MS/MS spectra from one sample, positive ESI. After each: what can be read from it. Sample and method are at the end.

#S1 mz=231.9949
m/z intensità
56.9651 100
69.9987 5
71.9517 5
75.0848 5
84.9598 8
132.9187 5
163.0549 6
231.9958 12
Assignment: Likely inorganic or metal-containing ion. A better scan would help confirm this. tR 3.2 min.

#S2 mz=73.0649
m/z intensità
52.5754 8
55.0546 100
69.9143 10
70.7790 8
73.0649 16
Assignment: Composition C4H9O+; not identified further. tR 3.2 min.
Chance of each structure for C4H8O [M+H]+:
- 2-methylpropanal, CC(C)C=O 0.14
- Butanone, CCC(C)=O 0.08
- Butanal, CCCC=O 0.04
- none of these 0.74
Fragment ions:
- 55.0546 C4H7+ (H2O lost)
- 73.0649 C4H9O+ precursor

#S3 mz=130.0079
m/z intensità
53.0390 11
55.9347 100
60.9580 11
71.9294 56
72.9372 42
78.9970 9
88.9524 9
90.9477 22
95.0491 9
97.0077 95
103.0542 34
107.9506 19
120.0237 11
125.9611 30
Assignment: Likely inorganic or metal-containing ion. tR 3.2 min.

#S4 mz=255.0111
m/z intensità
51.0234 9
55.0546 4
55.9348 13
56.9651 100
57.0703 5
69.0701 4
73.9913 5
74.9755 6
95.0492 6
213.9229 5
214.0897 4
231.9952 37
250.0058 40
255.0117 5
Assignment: Small ions: 51.0234 C4H3+. Formula: undetermined. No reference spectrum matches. tR 3.2 min.

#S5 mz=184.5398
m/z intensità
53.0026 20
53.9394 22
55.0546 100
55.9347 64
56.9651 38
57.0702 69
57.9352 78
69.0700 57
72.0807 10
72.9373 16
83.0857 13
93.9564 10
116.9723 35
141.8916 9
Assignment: Formula: undetermined. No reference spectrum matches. tR 3.2 min.

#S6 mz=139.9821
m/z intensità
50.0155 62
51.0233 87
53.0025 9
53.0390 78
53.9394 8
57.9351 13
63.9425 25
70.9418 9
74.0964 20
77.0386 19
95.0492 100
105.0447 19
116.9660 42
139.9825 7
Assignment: Formula: undetermined. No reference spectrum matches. tR 3.2 min.

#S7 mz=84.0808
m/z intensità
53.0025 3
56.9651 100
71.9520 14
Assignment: Composition C5H10N+; not identified further. A better scan would help confirm this. Some main peaks are unassigned, so the spectrum may be mixed. tR 3.2 min.

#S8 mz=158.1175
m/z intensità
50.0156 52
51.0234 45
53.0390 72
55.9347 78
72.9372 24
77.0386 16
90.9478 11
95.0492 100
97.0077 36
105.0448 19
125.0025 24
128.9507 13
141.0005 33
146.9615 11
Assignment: Best ion formula, uncertain: C8H16NO2+. The call may need more than this one scan. tR 3.2 min.
Fragment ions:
- 50.0156 C4H2+•
- 51.0234 C4H3+
- 53.0390 C4H5+
- 77.0386 C6H5+ (C2H11NO2 lost)
- 95.0492 C6H7O+ (C2H9NO lost)

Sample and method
Species: Homo sapiens
MS platform: Q Exactive
Clinical group: first episode psychosis
Material: plasma
Project: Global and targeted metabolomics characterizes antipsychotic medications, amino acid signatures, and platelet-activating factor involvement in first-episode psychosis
